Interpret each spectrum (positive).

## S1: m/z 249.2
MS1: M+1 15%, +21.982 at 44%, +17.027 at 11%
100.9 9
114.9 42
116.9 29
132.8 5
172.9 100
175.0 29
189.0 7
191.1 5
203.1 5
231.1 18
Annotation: Best ion formula, uncertain: C13H29O4+. This spectrum alone may not be enough to confirm it. Observed at 71.3 min. Energy setting: 35.

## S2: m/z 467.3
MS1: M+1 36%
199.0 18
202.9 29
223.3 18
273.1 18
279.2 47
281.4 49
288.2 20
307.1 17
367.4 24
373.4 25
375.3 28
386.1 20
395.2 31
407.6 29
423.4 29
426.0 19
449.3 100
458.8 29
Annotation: Best ion formula, uncertain: C22H44O8P+. This spectrum alone may not be enough to confirm it. Observed at 71.3 min. Energy setting: 35.

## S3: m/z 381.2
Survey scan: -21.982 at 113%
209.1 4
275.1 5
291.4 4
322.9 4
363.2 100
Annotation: Best ion formula, uncertain: C25H33O3+. This spectrum alone may not be enough to confirm it. Observed at 71.4 min. Energy setting: 35.

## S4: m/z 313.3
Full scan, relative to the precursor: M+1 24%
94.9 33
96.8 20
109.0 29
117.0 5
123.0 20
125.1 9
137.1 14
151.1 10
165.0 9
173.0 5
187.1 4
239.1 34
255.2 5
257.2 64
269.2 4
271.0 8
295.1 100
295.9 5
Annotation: Best ion formula, uncertain: C19H37O3+. This spectrum alone may not be enough to confirm it. Observed at 71.5 min. Energy setting: 35.

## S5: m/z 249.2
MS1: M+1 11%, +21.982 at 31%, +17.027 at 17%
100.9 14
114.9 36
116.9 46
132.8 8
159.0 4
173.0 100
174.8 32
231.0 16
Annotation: Best ion formula, uncertain: C13H29O4+. This spectrum alone may not be enough to confirm it. Observed at 72.1 min. Energy setting: 35.

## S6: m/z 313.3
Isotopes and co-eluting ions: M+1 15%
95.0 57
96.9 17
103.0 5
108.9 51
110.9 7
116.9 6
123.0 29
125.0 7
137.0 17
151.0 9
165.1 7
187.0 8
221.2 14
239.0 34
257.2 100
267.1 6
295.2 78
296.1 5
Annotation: Best ion formula, uncertain: C19H37O3+. This spectrum alone may not be enough to confirm it. Observed at 72.3 min. Energy setting: 35.

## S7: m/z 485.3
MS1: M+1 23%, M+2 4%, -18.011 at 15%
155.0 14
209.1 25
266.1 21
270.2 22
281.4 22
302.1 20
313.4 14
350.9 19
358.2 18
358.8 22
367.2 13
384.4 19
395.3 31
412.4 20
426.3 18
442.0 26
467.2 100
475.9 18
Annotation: Best ion formula, uncertain: C22H46O9P+. This spectrum alone may not be enough to confirm it. Observed at 73.0 min. Energy setting: 35.

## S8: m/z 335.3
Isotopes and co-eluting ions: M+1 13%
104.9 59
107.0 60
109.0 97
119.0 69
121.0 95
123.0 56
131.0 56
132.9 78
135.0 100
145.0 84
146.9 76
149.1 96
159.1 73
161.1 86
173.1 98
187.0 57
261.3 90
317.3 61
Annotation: Best ion formula, uncertain: C21H35O3+. This spectrum alone may not be enough to confirm it. Observed at 73.9 min. Energy setting: 35.

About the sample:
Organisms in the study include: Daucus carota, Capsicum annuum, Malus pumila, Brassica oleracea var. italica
Acquired on: LTQ-FT (Thermo Fisher Scientific)
Sample metadata: tissue: fruit; organism: Cucurbita maxima; isolate: KDRI2022_SE62_KP014
Study: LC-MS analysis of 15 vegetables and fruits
